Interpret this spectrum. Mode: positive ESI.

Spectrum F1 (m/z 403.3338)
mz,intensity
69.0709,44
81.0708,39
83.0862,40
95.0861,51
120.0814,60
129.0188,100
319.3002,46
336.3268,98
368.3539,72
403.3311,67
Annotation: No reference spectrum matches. Formula: undetermined. By mass alone: 120.0814 C8H10N+, 95.0861 C7H11+, 83.0862 C6H11+, 81.0708 C6H9+, 69.0709 C5H9+. Commonly read as 120.0814 (phenylalanine immonium), though other structures fit. It comes off at 6.1 min.

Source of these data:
Organism: Homo sapiens
Instrument: Q-Exactive
Preparation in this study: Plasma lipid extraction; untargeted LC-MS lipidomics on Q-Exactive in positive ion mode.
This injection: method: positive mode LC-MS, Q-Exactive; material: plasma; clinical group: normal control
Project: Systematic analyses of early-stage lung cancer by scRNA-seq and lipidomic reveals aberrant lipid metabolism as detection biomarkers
